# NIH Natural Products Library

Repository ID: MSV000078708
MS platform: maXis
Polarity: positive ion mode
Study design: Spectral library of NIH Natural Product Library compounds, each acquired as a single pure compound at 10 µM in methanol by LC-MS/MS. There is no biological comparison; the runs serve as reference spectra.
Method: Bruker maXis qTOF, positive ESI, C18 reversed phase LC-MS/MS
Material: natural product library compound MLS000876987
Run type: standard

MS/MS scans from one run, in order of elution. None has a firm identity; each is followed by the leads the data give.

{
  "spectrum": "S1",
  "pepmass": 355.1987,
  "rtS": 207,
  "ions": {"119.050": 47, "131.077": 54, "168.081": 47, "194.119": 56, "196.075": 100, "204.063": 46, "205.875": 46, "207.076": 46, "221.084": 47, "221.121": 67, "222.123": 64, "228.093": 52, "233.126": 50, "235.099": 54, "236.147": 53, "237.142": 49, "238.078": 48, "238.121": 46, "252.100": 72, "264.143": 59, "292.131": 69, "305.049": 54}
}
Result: Ion formula probably C21H27N2O3+. A better scan would help confirm this.
Peak assignments: 119.050 C8H7O+; 168.081 C12H10N+ loss of C9H17NO3; 194.119 C11H16NO2+ loss of C10H11NO; 196.075 C13H10NO+ loss of C8H17NO2; 207.076 C10H11N2O3+ loss of C11H16; 237.142 C16H17N2+ loss of C5H10O3; 238.121 C16H16NO+ loss of C5H11NO2; 252.100 C16H14NO2+ loss of C5H13NO; 292.131 C19H18NO2+ loss of C2H9NO

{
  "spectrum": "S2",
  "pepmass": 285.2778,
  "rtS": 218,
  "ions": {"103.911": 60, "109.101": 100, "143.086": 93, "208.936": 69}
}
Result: Ion formula probably C18H37O2+.

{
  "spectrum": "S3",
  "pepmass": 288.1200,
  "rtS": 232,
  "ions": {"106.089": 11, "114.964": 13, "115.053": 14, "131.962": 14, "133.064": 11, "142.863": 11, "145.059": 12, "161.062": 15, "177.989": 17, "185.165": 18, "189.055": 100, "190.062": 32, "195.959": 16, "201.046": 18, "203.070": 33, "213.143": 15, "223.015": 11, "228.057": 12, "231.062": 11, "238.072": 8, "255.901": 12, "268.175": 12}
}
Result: Ion formula probably C16H18NO4+. A better scan would help confirm this.
Peak assignments: 115.053 C9H7+ loss of C7H11NO4; 133.064 C9H9O+ loss of C7H9NO3; 161.062 C10H9O2+ loss of C6H9NO2; 189.055 C11H9O3+ loss of C5H9NO; 203.070 C12H11O3+ loss of C4H7NO

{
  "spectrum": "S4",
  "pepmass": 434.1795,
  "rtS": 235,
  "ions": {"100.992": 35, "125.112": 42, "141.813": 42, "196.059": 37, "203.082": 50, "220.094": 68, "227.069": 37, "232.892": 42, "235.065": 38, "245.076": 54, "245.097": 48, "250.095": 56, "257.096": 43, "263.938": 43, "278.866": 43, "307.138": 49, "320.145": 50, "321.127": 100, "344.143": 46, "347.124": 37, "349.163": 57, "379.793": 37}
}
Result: Ion formula probably C23H26FN3NaO3+. This ion alone may not settle the call.
Peak assignments: 220.094 C10H15NNaO3+

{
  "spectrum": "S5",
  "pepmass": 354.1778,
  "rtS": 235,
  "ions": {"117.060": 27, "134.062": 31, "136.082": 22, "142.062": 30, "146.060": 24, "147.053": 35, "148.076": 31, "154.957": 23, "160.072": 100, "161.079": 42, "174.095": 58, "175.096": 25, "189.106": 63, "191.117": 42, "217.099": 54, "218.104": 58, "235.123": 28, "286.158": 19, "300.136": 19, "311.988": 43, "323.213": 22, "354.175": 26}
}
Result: [M+H]+ of C20H23N3O3; probably CCOc1ccc(NC(=O)N2CC3CC(C2)c2cccc(=O)n2C3)cc1 or a near isomer.
Possible structures for C20H23N3O3 [M+H]+ (probability): 0.23 CCOc1ccc(NC(=O)N2CC3CC(C2)c2cccc(=O)n2C3)cc1; 0.16 CCOc1ccccc1NC(=O)N1CC2CC(C1)c1cccc(=O)n1C2; 0.61 something else
Peak assignments: 142.062 C5H8N3O2+; 146.060 C9H8NO+; 148.076 C9H10NO+; 160.072 C5H10N3O3+ loss of C15H14; 191.117 C11H15N2O+ loss of C9H9NO2; 217.099 C12H13N2O2+ loss of C8H11NO; 235.123 C16H15N2+ loss of C4H9NO3; 286.158 C16H20N3O2+ loss of C4H4O; 300.136 C16H18N3O3+ loss of C4H6

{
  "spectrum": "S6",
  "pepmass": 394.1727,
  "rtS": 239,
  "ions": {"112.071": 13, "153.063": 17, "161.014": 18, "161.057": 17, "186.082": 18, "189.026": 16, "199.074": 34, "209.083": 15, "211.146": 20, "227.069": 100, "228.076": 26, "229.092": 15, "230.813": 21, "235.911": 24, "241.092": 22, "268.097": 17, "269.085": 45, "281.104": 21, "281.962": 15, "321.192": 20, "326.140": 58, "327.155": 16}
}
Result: Tentatively Cc1coc2cc3oc(=O)c(CCC(=O)NCCCn4ccnc4)c(C)c3cc12 (C22H23N3O4, [M+H]+).
Possible structures for C22H23N3O4 [M+H]+ (probability): 0.51 Cc1coc2cc3oc(=O)c(CCC(=O)NCCCn4ccnc4)c(C)c3cc12; 0.03 Cc1coc2c(C)c3oc(=O)c(CC(=O)NCCCn4ccnc4)c(C)c3cc12; 0.03 Cc1oc2cc3oc(=O)c(CC(=O)NCCCn4ccnc4)c(C)c3cc2c1C; 0.43 something else
Peak assignments: 161.057 C5H9N2O4+; 209.083 C11H13O4+ loss of C11H11N3; 227.069 C14H11O3+ loss of C8H13N3O; 228.076 C12H10N3O2+ loss of C10H14O2; 268.097 C16H14NO3+ loss of C6H10N2O; 326.140 C19H20NO4+ loss of C3H4N2

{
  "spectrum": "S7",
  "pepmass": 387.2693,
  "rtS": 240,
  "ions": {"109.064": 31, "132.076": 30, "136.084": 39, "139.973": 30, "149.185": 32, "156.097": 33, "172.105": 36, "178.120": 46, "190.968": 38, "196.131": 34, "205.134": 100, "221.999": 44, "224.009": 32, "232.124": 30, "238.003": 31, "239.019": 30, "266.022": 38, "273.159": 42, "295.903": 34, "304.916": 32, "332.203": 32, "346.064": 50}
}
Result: Composition C20H36N4NaO2+; not identified further. A better scan would help confirm this. Much of the strong signal is not assigned to this ion.

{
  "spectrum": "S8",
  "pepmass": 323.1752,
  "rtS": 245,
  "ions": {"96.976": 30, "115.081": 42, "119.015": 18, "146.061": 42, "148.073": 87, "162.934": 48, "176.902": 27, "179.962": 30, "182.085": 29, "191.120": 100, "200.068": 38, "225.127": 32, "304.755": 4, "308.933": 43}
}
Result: Likely formula C20H22N2O2 ([M+H]+, ion C20H23N2O2+). Much of the strong signal is not assigned to this ion.

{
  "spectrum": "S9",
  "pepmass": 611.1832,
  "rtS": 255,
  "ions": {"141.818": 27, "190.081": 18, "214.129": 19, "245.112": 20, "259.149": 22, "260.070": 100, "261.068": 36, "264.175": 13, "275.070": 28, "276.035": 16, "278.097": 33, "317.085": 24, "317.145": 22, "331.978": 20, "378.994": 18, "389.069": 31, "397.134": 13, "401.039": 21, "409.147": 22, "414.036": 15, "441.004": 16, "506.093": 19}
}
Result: [2M+Na]+ of C17H14N2O3, probably cyclopenin, CN1C(=O)c2ccccc2N=C(O)C12OC2c1ccccc1. This ion alone may not settle the call.

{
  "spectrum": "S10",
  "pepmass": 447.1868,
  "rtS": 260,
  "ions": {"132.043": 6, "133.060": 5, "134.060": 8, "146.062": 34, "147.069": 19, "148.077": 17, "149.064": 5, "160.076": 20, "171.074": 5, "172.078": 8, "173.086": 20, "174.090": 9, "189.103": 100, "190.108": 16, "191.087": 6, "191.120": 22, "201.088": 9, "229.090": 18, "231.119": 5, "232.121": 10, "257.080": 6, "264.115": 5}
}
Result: [M+H]+ of C26H26N2O5; probably Cc1c(OCC(=O)N2CC3CC(C2)c2cccc(=O)n2C3)ccc2c3c(c(=O)oc12)CCC3 or a near isomer.
Possible structures for C26H26N2O5 [M+H]+ (probability): 0.21 O=C(COc1ccc2c3c(c(=O)oc2c1)CCCC3)N1CC2CC(C1)c1cccc(=O)n1C2; 0.06 Cc1cc(OCC(=O)N2CC3CC(C2)c2cccc(=O)n2C3)c2c3c(c(=O)oc2c1)CCC3; 0.06 Cc1c(OCC(=O)N2CC3CC(C2)c2cccc(=O)n2C3)ccc2c3c(c(=O)oc12)CCC3; 0.67 something else
Peak assignments: 132.043 C8H6NO+; 133.060 C4H9N2O3+; 134.060 C8H8NO+; 146.062 C9H8NO+; 148.077 C9H10NO+; 160.076 C10H10NO+; 172.078 C11H10NO+; 189.103 C11H13N2O+; 191.087 C15H11+; 191.120 C11H15N2O+; 201.088 C8H13N2O4+; 231.119 C18H15+; 257.080 C15H13O4+ loss of C11H14N2O

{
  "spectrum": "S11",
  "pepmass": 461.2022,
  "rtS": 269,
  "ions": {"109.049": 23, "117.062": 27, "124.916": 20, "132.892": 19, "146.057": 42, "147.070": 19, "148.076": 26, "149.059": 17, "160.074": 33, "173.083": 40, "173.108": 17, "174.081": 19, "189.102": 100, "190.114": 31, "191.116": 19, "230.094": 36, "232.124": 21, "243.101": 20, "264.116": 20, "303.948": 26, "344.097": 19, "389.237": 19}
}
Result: [M+H]+ of C27H28N2O5; a weak lead is Cc1c(OCC(=O)N2CC3CC(C2)c2cccc(=O)n2C3)ccc2c3c(c(=O)oc12)CCCC3 or something close to it.
Possible structures for C27H28N2O5 [M+H]+ (probability): 0.35 Cc1c(OCC(=O)N2CC3CC(C2)c2cccc(=O)n2C3)ccc2c3c(c(=O)oc12)CCCC3; 0.15 Cc1c(OC(C)C(=O)N2CC3CC(C2)c2cccc(=O)n2C3)ccc2c3c(c(=O)oc12)CCC3; 0.50 something else
Peak assignments: 109.049 C3H9O4+; 148.076 C9H10NO+; 149.059 C9H9O2+; 173.083 C8H13O4+; 173.108 C11H13N2+; 189.102 C11H13N2O+; 243.101 C15H15O3+

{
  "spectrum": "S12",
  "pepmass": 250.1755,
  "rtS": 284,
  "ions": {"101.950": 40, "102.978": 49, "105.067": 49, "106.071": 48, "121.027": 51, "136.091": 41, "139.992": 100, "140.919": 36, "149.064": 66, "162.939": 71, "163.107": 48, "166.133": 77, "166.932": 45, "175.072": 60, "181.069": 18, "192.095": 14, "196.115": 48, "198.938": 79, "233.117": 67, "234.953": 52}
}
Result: Ion formula probably C13H25NNaO2+. This ion alone may not settle the call. Much of the strong signal is not assigned to this ion.

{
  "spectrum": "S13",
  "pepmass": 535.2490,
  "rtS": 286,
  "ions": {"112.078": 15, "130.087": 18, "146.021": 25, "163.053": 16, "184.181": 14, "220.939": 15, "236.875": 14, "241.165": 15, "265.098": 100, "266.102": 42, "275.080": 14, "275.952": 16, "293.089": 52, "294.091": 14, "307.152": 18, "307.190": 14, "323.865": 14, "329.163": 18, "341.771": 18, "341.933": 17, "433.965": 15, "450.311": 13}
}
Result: [M+H]+ of C29H34N4O6; a weak lead is CCC(C)C(NC(=O)C(Cc1ccccc1)n1c(=O)[nH]c2ccccc2c1=O)C(=O)N1CCC(C(=O)O)CC1 or something close to it. A better scan would help confirm this.
Possible structures for C29H34N4O6 [M+H]+ (probability): 0.28 CCC(C)C(NC(=O)C(Cc1ccccc1)n1c(=O)[nH]c2ccccc2c1=O)C(=O)N1CCC(C(=O)O)CC1; 0.16 CC(C)CC(NC(=O)C(Cc1ccccc1)n1c(O)nc2ccccc2c1=O)C(=O)N1CCC(C(=O)O)CC1; 0.56 something else
Peak assignments: 112.078 C6H10NO+; 130.087 C6H12NO2+; 146.021 C3H4N3O4+; 163.053 C13H7+; 184.181 C10H22N3+; 241.165 C11H21N4O2+; 265.098 C16H13N2O2+; 293.089 C12H13N4O5+

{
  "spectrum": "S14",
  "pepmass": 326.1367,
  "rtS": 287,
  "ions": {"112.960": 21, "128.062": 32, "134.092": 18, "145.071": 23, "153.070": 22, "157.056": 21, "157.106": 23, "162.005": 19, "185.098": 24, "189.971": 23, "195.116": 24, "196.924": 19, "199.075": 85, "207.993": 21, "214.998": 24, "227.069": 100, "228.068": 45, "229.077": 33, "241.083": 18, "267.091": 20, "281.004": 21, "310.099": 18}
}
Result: [M+H]+ of C19H19NO4; probably Cc1coc2cc3oc(=O)c(CCC(=O)NC4CC4)c(C)c3cc12 or a near isomer.
Peak assignments: 153.070 C12H9+ loss of C7H11NO4; 185.098 C13H13O+ loss of C6H7NO3; 195.116 C15H15+ loss of C4H5NO4; 199.075 C13H11O2+ loss of C6H9NO2; 227.069 C14H11O3+ loss of C5H9NO; 228.068 C13H10NO3+ loss of C6H10O

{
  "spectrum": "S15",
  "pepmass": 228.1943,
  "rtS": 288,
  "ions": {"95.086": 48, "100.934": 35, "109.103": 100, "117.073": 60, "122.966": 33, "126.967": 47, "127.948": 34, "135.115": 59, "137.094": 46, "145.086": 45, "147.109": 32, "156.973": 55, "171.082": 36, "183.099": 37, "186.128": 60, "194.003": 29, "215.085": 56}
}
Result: Ion formula probably C13H26NO2+. A better scan would help confirm this. Much of the strong signal is not assigned to this ion.

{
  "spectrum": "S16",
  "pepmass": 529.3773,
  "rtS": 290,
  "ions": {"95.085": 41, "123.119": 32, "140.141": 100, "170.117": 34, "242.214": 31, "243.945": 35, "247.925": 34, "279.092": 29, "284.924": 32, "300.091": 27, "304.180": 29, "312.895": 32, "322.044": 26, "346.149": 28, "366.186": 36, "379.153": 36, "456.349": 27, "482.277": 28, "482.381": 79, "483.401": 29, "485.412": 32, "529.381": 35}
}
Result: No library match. Formula: undetermined. By mass alone: 123.119 C9H15+.

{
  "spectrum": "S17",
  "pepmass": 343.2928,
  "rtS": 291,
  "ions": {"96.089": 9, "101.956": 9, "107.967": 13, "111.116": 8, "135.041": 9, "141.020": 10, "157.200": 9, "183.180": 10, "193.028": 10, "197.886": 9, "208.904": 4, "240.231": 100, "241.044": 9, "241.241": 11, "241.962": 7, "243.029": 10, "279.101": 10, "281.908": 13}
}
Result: Ion formula probably C19H39N2O3+.
Peak assignments: 111.116 C8H15+; 240.231 C15H30NO+ loss of C4H9NO2

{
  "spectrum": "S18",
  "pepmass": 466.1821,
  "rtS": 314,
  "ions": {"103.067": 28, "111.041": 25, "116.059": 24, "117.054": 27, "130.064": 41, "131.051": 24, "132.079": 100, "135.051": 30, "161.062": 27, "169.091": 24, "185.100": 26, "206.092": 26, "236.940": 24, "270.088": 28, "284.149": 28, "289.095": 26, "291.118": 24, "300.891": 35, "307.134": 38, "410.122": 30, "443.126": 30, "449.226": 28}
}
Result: Tentatively Cc1cc(=O)oc2c3c(cc(OCC(=O)NC(Cc4ccccc4)C(=O)O)c12)OC(C)(C)CC3 (C26H27NO7, [M+H]+).
Possible structures for C26H27NO7 [M+H]+ (probability): 0.51 Cc1cc(=O)oc2c3c(cc(OCC(=O)NC(Cc4ccccc4)C(=O)O)c12)OC(C)(C)CC3; 0.04 Cc1cc(=O)oc2c3c(cc(OCC(=O)Nc4ccc5c(c4)OCCCO5)c12)OC(C)(C)CC3; 0.45 something else
Peak assignments: 117.054 C5H9O3+; 130.064 C9H8N+; 131.051 C9H7O+; 161.062 C10H9O2+; 284.149 C14H22NO5+ loss of C12H6O2; 291.118 C23H15+ loss of C3H13NO7; 307.134 C20H19O3+ loss of C6H9NO4; 410.122 C22H20NO7+ loss of C4H8

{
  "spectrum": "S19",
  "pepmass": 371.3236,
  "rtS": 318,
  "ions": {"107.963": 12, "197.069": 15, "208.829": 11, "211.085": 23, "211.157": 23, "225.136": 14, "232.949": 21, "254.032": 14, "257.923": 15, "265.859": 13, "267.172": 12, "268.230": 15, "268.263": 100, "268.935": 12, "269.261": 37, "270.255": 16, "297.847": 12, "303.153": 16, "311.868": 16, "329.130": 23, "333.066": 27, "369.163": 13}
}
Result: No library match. Formula candidates: C21H43N2O3+, score 0.09.

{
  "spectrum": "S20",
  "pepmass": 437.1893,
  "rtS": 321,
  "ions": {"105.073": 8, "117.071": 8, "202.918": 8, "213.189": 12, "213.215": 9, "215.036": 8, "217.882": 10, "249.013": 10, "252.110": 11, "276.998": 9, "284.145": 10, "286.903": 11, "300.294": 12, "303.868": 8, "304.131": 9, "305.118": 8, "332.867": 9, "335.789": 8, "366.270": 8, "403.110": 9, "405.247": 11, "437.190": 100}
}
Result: Ion formula probably C24H30NaO6+. A better scan would help confirm this.

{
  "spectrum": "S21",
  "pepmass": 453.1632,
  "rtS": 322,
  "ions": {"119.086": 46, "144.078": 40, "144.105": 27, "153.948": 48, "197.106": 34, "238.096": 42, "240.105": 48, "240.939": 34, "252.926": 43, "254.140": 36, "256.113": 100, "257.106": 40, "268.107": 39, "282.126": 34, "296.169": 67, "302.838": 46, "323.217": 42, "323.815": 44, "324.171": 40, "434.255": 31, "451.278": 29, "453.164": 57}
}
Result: Ion formula probably C28H25N2O2S+. A better scan would help confirm this. Much of the strong signal is not assigned to this ion.

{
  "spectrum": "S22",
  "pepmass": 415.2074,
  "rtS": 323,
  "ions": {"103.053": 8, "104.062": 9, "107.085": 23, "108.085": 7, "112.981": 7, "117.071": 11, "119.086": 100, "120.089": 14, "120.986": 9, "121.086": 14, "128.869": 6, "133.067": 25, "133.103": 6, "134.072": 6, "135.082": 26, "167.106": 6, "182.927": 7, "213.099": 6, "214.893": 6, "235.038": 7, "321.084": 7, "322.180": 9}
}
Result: Likely formula C22H32O6 ([M+Na]+, ion C22H32NaO6+).
Peak assignments: 107.085 C8H11+; 117.071 C9H9+; 119.086 C9H11+; 121.086 C5H13O3+; 133.067 C9H9O+; 133.103 C10H13+; 135.082 C9H11O+
